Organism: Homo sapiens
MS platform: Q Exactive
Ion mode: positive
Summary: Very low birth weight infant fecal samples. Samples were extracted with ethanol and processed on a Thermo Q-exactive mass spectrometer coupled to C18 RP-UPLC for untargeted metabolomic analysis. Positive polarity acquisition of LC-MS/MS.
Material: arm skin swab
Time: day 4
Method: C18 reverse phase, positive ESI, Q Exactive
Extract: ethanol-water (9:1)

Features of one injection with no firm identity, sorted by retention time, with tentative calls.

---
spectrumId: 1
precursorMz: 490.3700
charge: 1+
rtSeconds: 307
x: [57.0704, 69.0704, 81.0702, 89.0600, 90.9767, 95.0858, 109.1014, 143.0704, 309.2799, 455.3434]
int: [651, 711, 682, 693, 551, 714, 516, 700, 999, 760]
label: ["C4H9+", "C5H9+", "C6H9+", null, null, "C7H11+", "C8H13+", "C7H11O3+", "C20H37O2+", null]
-> Tentative composition C26H52NO7+.

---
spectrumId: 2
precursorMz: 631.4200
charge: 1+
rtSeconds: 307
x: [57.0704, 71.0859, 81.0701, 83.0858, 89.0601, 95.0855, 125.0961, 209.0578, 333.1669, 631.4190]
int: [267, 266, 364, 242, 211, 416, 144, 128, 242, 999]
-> Low-mass fragments fit 95.0855 C7H11+, 89.0601 C4H9O2+, 83.0858 C6H11+, 81.0701 C6H9+, 71.0859 C5H11+, 57.0704 C4H9+.

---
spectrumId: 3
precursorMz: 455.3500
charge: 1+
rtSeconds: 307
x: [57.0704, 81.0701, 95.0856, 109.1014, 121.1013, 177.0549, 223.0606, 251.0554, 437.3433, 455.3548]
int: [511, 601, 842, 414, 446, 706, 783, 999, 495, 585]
label: ["C4H9+", "C6H9+", "C7H11+", "C8H13+", null, "C10H9O3+", null, null, "C30H45O2+", "precursor"]
-> Ion formula C30H47O3+; adduct and structure open. A better scan would help confirm this. Estimated probability 0.93.

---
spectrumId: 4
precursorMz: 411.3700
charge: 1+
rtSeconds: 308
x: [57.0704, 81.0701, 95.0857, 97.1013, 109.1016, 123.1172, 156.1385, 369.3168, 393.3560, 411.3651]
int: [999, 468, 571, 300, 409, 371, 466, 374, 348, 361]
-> Formula candidates: C23H47N4O2+ (score 0.72, explains 82%). The first would be C23H46N4O2 as [M+H]+. If C23H47N4O2+: assigned ions: 156.1385 C9H18NO+, 123.1172 C9H15+, 109.1016 C8H13+, 97.1013 C7H13+, 95.0857 C7H11+, 81.0701 C6H9+, 57.0704 C4H9+.

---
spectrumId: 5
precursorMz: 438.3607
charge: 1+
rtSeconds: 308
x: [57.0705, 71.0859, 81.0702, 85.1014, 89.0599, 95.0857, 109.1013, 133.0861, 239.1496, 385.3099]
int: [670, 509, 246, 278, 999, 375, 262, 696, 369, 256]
label: ["C4H9+", "C5H11+", "C6H9+", "C6H13+", null, "C7H11+", "C8H13+", null, null, "C26H41O2+"]
-> Tentative composition C26H48NO4+. A better scan would help confirm this. Estimated probability 0.70.

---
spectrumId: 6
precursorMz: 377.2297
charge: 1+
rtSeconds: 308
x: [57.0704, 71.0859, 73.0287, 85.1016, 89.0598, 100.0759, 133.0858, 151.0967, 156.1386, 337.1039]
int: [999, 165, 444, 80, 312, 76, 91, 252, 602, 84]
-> Low-mass fragments fit 89.0598 C4H9O2+, 85.1016 C6H13+, 73.0287 C3H5O2+, 71.0859 C5H11+, 57.0704 C4H9+.

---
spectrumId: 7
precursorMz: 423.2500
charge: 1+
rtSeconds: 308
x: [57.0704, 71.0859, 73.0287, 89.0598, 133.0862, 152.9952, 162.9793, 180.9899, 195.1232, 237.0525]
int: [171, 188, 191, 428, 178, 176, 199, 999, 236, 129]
label: ["C4H9+", "C5H11+", "C3H5O2+", "C4H9O2+", "C6H13O3+", "C3H6O5P+", "C4H4O5P+", "C4H6O6P+", null, "C8H14O6P+"]
-> Tentative composition C20H40O7P+. Estimated probability 0.60.
Candidates for C20H39O7P [M+H]+, with the chance of each: (1,4-dioctoxy-1,4-dioxobutan-2-yl)phosphonic acid, CCCCCCCCOC(=O)CC(C(=O)OCCCCCCCC)P(=O)(O)O (0.13); dibutyl 2-dibutoxyphosphorylbutanedioate, CCCCOC(=O)CC(C(=O)OCCCC)P(=O)(OCCCC)OCCCC (0.09); none of these (0.78)

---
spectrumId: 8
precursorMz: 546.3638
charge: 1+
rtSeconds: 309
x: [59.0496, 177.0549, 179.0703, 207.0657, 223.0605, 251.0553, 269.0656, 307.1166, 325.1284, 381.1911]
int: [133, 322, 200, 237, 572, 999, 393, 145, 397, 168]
label: ["C3H7O+", "C10H9O3+", "C10H11O3+", "C11H11O4+", "C11H11O5+", "C12H11O6+", "C12H13O7+", null, null, null]
-> C28H52NO9+; most likely C28H48O9 as [M+NH4]+. No structure assigned. Estimated probability 0.87.
